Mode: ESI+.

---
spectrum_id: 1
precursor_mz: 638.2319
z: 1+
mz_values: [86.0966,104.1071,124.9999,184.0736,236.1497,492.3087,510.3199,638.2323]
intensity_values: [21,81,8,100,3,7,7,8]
Fragments with one fitting formula: 104.1071 C5H14NO+, 86.0966 C5H12N+. Possible markers: 104.1071 (choline). RT = 552 s

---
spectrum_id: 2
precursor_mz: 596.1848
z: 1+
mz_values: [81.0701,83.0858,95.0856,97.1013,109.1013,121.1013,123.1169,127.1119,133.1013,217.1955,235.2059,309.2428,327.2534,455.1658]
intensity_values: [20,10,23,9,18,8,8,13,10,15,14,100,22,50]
Mass differences fit C2H8NO4P to 455.1658. Fragments with one fitting formula: 133.1013 C10H13+, 127.1119 C8H15O+, 123.1169 C9H15+, 121.1013 C9H13+, 109.1013 C8H13+, 97.1013 C7H13+, 95.0856 C7H11+, 83.0858 C6H11+, 81.0701 C6H9+. RT = 544 s

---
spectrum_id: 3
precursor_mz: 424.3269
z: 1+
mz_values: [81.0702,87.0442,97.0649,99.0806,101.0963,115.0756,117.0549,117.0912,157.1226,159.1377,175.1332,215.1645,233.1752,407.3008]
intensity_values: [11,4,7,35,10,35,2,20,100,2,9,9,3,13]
Tentatively C=CCOCC(C)OCC(C)OCC(C)OCC(C)OCC(C)OCC(C)O (C21H42O7, [M+NH4]+). Class: Organooxygen compounds. Estimated probability 0.62. RT = 544 s.
Candidates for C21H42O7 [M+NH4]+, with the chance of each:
  C=CCOCC(C)OCC(C)OCC(C)OCC(C)OCC(C)OCC(C)O 62%
  something else 38%
Peak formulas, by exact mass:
  407.3008 C21H43O7+
  215.1645 C12H23O3+
  175.1332 C9H19O3+
  157.1226 C9H17O2+
  117.0912 C6H13O2+
  115.0756 C6H11O2+
  101.0963 C6H13O+
  99.0806 C6H11O+
  97.0649 C6H9O+
  81.0702 C6H9+

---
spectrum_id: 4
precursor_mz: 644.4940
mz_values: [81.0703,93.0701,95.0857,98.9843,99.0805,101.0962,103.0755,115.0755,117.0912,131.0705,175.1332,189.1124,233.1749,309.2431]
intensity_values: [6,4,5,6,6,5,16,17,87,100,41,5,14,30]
Likely formula C32H66O11 ([M+NH4]+, ion C32H70NO11+). Estimated probability 0.73. RT = 542 s.
Candidates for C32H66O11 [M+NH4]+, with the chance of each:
  CCOC(C)COC(C)COC(C)COC(C)COC(C)COC(C)COC(C)COC(C)COC(C)COC(C)CO 23%
  CCOCC(C)OCC(C)OCC(C)OCC(C)OCC(C)OCC(C)OCC(C)OCC(C)OCC(C)OCC(C)O (in silico) 5%
  something else 72%
Peak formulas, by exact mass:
  309.2431 C19H33O3+
  233.1749 C12H25O4+
  189.1124 C9H17O4+
  175.1332 C9H19O3+
  131.0705 C6H11O3+
  117.0912 C6H13O2+
  115.0755 C6H11O2+
  103.0755 C5H11O2+
  101.0962 C6H13O+
  99.0805 C6H11O+
  95.0857 C7H11+
  93.0701 C7H9+
  81.0703 C6H9+

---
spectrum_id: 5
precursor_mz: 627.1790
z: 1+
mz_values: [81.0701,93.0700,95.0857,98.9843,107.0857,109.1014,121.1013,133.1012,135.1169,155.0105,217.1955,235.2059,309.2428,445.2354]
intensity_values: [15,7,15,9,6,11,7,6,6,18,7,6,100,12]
Fragments with one fitting formula: 135.1169 C10H15+, 133.1012 C10H13+, 121.1013 C9H13+, 109.1014 C8H13+, 107.0857 C8H11+, 95.0857 C7H11+, 93.0700 C7H9+, 81.0701 C6H9+. RT = 545 s

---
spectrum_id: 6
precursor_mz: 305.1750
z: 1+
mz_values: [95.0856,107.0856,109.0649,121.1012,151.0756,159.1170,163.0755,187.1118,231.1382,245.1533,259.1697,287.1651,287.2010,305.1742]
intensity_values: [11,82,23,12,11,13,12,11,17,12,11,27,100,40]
Composition C18H25O4+; not identified further. Estimated probability 1.00. RT = 551 s.
Peak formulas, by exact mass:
  305.1742 C18H25O4+ (precursor)
  287.1651 C18H23O3+
  259.1697 C17H23O2+
  245.1533 C16H21O2+
  231.1382 C15H19O2+
  187.1118 C13H15O+
  163.0755 C10H11O2+
  159.1170 C12H15+
  151.0756 C9H11O2+
  121.1012 C9H13+
  109.0649 C7H9O+
  107.0856 C8H11+
  95.0856 C7H11+

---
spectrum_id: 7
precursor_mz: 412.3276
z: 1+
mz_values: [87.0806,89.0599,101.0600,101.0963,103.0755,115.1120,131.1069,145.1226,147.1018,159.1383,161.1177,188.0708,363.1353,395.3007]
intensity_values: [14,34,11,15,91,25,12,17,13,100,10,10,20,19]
Likely formula C20H42O7 ([M+NH4]+, ion C20H46NO7+). Estimated probability 0.88. RT = 525 s.
Peak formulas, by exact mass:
  395.3007 C20H43O7+
  161.1177 C8H17O3+
  159.1383 C9H19O2+
  147.1018 C7H15O3+
  145.1226 C8H17O2+
  131.1069 C7H15O2+
  115.1120 C7H15O+
  103.0755 C5H11O2+
  101.0963 C6H13O+
  101.0600 C5H9O2+
  89.0599 C4H9O2+
  87.0806 C5H11O+

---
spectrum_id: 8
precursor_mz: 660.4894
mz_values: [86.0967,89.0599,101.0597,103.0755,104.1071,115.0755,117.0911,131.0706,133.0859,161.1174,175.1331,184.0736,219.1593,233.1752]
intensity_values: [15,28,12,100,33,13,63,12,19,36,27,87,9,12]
Fragments with one fitting formula: 161.1174 C8H17O3+, 133.0859 C6H13O3+, 131.0706 C6H11O3+, 117.0911 C6H13O2+, 115.0755 C6H11O2+, 104.1071 C5H14NO+, 103.0755 C5H11O2+, 101.0597 C5H9O2+, 89.0599 C4H9O2+, 86.0967 C5H12N+. Possible markers: 133.0859 (polyethylene glycol unit), 104.1071 (choline), 89.0599 (polyethylene glycol unit). RT = 543 s

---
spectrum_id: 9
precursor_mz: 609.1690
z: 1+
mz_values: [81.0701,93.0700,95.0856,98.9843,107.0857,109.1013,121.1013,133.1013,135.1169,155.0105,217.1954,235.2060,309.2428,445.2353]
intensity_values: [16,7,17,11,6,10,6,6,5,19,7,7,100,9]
Fragments with one fitting formula: 135.1169 C10H15+, 133.1013 C10H13+, 121.1013 C9H13+, 109.1013 C8H13+, 107.0857 C8H11+, 95.0856 C7H11+, 93.0700 C7H9+, 81.0701 C6H9+. RT = 541 s

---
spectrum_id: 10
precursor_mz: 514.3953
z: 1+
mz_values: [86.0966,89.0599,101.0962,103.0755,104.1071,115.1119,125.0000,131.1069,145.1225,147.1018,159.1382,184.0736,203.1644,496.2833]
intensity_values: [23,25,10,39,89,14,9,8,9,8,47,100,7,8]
Fragments with one fitting formula: 159.1382 C9H19O2+, 147.1018 C7H15O3+, 145.1225 C8H17O2+, 131.1069 C7H15O2+, 115.1119 C7H15O+, 104.1071 C5H14NO+, 103.0755 C5H11O2+, 101.0962 C6H13O+, 89.0599 C4H9O2+, 86.0966 C5H12N+. Possible markers: 104.1071 (choline), 89.0599 (polyethylene glycol unit). RT = 562 s

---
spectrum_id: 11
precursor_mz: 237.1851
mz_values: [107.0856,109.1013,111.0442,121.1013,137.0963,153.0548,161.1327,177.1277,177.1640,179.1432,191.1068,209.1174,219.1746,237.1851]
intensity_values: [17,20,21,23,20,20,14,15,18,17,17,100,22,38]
Likely formula C15H24O2 ([M+H]+, ion C15H25O2+). Estimated probability 0.82. RT = 555 s.
Candidates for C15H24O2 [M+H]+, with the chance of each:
  Isoacoron, CC1CCC2(CC1=O)C(C)CC(=O)C2C(C)C 14%
  something else 86%
Peak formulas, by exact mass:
  237.1851 C15H25O2+ (precursor)
  219.1746 C15H23O+
  179.1432 C12H19O+
  177.1640 C13H21+
  177.1277 C12H17O+
  161.1327 C12H17+
  137.0963 C9H13O+
  121.1013 C9H13+
  111.0442 C6H7O2+
  109.1013 C8H13+
  107.0856 C8H11+

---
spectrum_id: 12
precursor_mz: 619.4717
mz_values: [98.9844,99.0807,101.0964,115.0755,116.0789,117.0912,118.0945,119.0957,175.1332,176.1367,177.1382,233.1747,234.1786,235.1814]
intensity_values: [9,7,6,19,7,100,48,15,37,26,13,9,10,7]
Fragments with one fitting formula: 117.0912 C6H13O2+, 115.0755 C6H11O2+, 101.0964 C6H13O+, 99.0807 C6H11O+. RT = 541 s

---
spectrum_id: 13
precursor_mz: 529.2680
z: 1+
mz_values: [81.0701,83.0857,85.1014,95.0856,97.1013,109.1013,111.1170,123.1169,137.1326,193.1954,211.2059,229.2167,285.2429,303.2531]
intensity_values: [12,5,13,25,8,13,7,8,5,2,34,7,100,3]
Likely the lipid SQMG 14:0 (C23H44O11S, [M+H]+). Estimated probability 0.83. RT = 563 s.
Peak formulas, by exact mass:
  285.2429 C17H33O3+
  229.2167 C14H29O2+
  211.2059 C14H27O+
  137.1326 C10H17+
  123.1169 C9H15+
  111.1170 C8H15+
  109.1013 C8H13+
  97.1013 C7H13+
  95.0856 C7H11+
  85.1014 C6H13+
  83.0857 C6H11+
  81.0701 C6H9+

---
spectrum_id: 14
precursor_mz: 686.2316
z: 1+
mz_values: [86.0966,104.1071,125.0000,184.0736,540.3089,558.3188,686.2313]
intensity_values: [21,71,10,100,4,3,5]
Fragments with one fitting formula: 104.1071 C5H14NO+, 86.0966 C5H12N+. Possible markers: 104.1071 (choline). RT = 548 s

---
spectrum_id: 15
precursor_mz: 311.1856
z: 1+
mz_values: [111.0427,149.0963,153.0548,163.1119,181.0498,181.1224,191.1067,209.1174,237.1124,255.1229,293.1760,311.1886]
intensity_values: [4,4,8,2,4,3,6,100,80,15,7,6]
Likely formula C17H26O5 ([M+H]+, ion C17H27O5+). Estimated probability 0.83. RT = 558 s.
Peak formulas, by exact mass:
  311.1886 C17H27O5+ (precursor)
  293.1760 C17H25O4+
  255.1229 C13H19O5+
  237.1124 C13H17O4+
  209.1174 C12H17O3+
  191.1067 C12H15O2+
  181.0498 C9H9O4+
  153.0548 C8H9O3+

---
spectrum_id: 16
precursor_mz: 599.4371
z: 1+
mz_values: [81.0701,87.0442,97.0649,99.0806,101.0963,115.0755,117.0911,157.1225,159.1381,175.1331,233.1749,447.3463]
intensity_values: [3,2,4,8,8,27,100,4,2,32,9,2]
Tentatively PPG (10), CC(O)COC(C)COC(C)COC(C)COC(C)COC(C)COC(C)COC(C)COC(C)COC(C)CO (C30H62O11, [M+H]+). Class: Organooxygen compounds. Estimated probability 0.51. RT = 551 s.
Candidates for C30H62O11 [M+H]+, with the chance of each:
  PPG (10), CC(O)COC(C)COC(C)COC(C)COC(C)COC(C)COC(C)COC(C)COC(C)COC(C)CO 51%
  CC(O)COC(C)COC(C)COC(C)COC(C)COCC(C)OCC(C)OCC(C)OCC(C)OCC(C)O 9%
  something else 40%
Peak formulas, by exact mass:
  233.1749 C12H25O4+
  175.1331 C9H19O3+
  117.0911 C6H13O2+
  115.0755 C6H11O2+
  101.0963 C6H13O+
  99.0806 C6H11O+
  97.0649 C6H9O+

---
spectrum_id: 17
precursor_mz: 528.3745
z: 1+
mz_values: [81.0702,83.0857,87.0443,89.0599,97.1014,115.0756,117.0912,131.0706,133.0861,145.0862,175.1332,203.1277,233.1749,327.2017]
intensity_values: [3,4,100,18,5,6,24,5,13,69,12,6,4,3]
Likely formula C25H50O10 ([M+NH4]+, ion C25H54NO10+). Estimated probability 0.85. RT = 556 s.
Peak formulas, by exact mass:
  233.1749 C12H25O4+
  203.1277 C10H19O4+
  175.1332 C9H19O3+
  145.0862 C7H13O3+
  133.0861 C6H13O3+
  131.0706 C6H11O3+
  117.0912 C6H13O2+
  115.0756 C6H11O2+
  97.1014 C7H13+
  89.0599 C4H9O2+
  87.0443 C4H7O2+

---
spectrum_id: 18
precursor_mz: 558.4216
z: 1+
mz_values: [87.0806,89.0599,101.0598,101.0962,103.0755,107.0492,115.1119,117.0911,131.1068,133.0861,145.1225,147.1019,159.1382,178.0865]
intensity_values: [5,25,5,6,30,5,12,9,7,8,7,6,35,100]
Composition C27H60NO10+; not identified further. Class: Organooxygen compounds. A better scan would help confirm this. Estimated probability 0.91. RT = 560 s.
Peak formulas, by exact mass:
  178.0865 C10H12NO2+
  159.1382 C9H19O2+
  147.1019 C7H15O3+
  145.1225 C8H17O2+
  133.0861 C6H13O3+
  131.1068 C7H15O2+
  117.0911 C6H13O2+
  115.1119 C7H15O+
  107.0492 C7H7O+
  103.0755 C5H11O2+
  101.0962 C6H13O+
  101.0598 C5H9O2+
  89.0599 C4H9O2+
  87.0806 C5H11O+

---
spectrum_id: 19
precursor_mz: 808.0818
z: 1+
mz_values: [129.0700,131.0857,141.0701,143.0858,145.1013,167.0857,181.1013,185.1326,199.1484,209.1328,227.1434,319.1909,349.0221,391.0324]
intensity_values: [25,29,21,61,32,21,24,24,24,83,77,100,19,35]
Fragments with one fitting formula: 145.1013 C11H13+, 143.0858 C11H11+, 141.0701 C11H9+, 131.0857 C10H11+, 129.0700 C10H9+. RT = 556 s

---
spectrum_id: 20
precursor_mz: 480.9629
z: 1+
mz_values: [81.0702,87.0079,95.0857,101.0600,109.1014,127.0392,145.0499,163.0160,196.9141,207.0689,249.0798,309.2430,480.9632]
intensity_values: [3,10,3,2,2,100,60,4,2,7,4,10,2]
Fragments with one fitting formula: 145.0499 C6H9O4+, 127.0392 C6H7O3+, 87.0079 C3H3O3+. RT = 532 s

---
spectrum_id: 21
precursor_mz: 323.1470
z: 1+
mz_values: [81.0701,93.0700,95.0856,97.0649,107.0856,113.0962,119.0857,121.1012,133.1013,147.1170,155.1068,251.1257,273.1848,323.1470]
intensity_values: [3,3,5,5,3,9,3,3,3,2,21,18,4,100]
Likely formula C15H24O6 ([M+Na]+, ion C15H24NaO6+). Estimated probability 0.79. RT = 562 s.
Peak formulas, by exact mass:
  323.1470 C15H24NaO6+ (precursor)
  251.1257 C12H20NaO4+
  155.1068 C9H15O2+
  147.1170 C11H15+
  133.1013 C10H13+
  121.1012 C9H13+
  119.0857 C9H11+
  113.0962 C7H13O+
  107.0856 C8H11+
  97.0649 C6H9O+
  95.0856 C7H11+
  93.0700 C7H9+
  81.0701 C6H9+

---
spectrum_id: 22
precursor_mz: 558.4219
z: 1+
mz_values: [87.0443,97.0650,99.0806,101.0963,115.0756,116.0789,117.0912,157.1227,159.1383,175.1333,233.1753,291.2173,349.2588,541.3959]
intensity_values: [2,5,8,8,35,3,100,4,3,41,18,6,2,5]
Tentatively PPG (9), CC(O)COC(C)COC(C)COC(C)COC(C)COC(C)COC(C)COC(C)COC(C)CO (C27H56O10, [M+NH4]+). Class: Organooxygen compounds. Estimated probability 0.67. RT = 523 s.
Candidates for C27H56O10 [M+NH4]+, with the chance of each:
  PPG (9), CC(O)COC(C)COC(C)COC(C)COC(C)COC(C)COC(C)COC(C)COC(C)CO 67%
  something else 33%
Peak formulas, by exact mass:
  541.3959 C27H57O10+
  291.2173 C15H31O5+
  233.1753 C12H25O4+
  175.1333 C9H19O3+
  157.1227 C9H17O2+
  117.0912 C6H13O2+
  115.0756 C6H11O2+
  101.0963 C6H13O+
  99.0806 C6H11O+
  97.0650 C6H9O+

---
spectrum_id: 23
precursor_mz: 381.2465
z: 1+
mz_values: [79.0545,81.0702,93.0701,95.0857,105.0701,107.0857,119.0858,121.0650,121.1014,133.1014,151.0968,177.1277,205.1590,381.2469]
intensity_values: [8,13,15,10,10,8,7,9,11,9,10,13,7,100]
Fragments with one fitting formula: 151.0968 C6H15O4+, 133.1014 C10H13+, 121.1014 C9H13+, 121.0650 C8H9O+, 119.0858 C9H11+, 107.0857 C8H11+, 105.0701 C8H9+, 95.0857 C7H11+, 93.0701 C7H9+, 81.0702 C6H9+, 79.0545 C6H7+. Ranked ion formulas (unconfirmed): C22H37O3S+, score 0.27. RT = 527 s

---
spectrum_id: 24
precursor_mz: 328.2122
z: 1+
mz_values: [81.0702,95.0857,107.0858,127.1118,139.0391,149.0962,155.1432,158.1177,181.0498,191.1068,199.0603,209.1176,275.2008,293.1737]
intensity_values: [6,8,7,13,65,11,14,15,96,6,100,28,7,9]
Likely formula C17H26O5 ([M+NH4]+, ion C17H30NO5+). Estimated probability 0.84. RT = 551 s.
Peak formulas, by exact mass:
  209.1176 C12H17O3+
  199.0603 C9H11O5+
  158.1177 C8H16NO2+
  155.1432 C10H19O+
  149.0962 C10H13O+
  139.0391 C7H7O3+
  127.1118 C8H15O+
  107.0858 C8H11+
  95.0857 C7H11+
  81.0702 C6H9+

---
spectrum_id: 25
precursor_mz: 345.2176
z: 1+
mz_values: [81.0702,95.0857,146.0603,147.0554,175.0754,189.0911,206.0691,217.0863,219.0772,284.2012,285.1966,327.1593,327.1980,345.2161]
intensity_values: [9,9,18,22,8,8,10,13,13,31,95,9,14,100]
Tentative composition C20H29N2O3+. Estimated probability 0.59. RT = 540 s.
Peak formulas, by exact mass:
  345.2161 C20H29N2O3+ (precursor)
  285.1966 C18H25N2O+
  284.2012 C19H26NO+
  219.0772 C11H11N2O3+
  217.0863 C13H13O3+
  206.0691 C10H10N2O3+•
  189.0911 C12H13O2+
  175.0754 C11H11O2+
  147.0554 C8H7N2O+
  146.0603 C9H8NO+
  95.0857 C7H11+
  81.0702 C6H9+

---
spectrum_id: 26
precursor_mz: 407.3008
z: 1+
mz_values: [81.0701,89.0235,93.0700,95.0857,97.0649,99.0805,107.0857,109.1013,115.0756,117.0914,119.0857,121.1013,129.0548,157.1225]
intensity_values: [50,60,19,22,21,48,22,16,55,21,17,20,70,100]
Tentative composition C21H43O7+. Estimated probability 0.59. RT = 549 s.
Candidates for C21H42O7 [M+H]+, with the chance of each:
  C=CCOCC(C)OCC(C)OCC(C)OCC(C)OCC(C)OCC(C)O 21%
  something else 79%
Peak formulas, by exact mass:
  157.1225 C9H17O2+
  129.0548 C6H9O3+
  121.1013 C9H13+
  119.0857 C9H11+
  117.0914 C6H13O2+
  115.0756 C6H11O2+
  109.1013 C8H13+
  107.0857 C8H11+
  99.0805 C6H11O+
  97.0649 C6H9O+
  95.0857 C7H11+
  93.0700 C7H9+
  89.0235 C3H5O3+
  81.0701 C6H9+

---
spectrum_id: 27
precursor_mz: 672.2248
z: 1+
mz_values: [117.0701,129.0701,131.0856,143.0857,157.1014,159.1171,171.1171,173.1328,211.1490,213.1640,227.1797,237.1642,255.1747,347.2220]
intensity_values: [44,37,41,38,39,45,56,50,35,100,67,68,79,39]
Fragments with one fitting formula: 173.1328 C13H17+, 171.1171 C13H15+, 159.1171 C12H15+, 157.1014 C12H13+, 143.0857 C11H11+, 131.0856 C10H11+, 129.0701 C10H9+, 117.0701 C9H9+. Ranked ion formulas (unconfirmed): C28H38N3O16+, score 0.12. RT = 537 s

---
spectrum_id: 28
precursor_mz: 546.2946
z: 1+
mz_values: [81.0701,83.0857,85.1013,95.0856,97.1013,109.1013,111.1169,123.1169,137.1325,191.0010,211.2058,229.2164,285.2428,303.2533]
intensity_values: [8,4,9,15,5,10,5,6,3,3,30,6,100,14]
A weak lead: SQMG 14:0, C23H44O11S, [M+NH4]+. Estimated probability 0.67. RT = 563 s.
Peak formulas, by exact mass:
  303.2533 C17H35O4+
  285.2428 C17H33O3+
  229.2164 C14H29O2+
  211.2058 C14H27O+
  123.1169 C9H15+
  111.1169 C8H15+
  109.1013 C8H13+
  97.1013 C7H13+
  95.0856 C7H11+
  85.1013 C6H13+
  81.0701 C6H9+

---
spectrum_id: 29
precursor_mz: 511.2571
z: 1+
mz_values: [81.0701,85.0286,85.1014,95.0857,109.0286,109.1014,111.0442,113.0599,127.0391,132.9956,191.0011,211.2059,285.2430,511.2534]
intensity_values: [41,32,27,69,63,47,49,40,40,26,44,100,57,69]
Fragments with one fitting formula: 127.0391 C6H7O3+, 113.0599 C6H9O2+, 111.0442 C6H7O2+, 109.1014 C8H13+, 109.0286 C6H5O2+, 95.0857 C7H11+, 85.1014 C6H13+, 85.0286 C4H5O2+, 81.0701 C6H9+. Ranked ion formulas (unconfirmed): C23H43O10S+, score 0.09. RT = 563 s

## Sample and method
Source given for the study: environmental samples
Mass spectrometer: Q Exactive
Material: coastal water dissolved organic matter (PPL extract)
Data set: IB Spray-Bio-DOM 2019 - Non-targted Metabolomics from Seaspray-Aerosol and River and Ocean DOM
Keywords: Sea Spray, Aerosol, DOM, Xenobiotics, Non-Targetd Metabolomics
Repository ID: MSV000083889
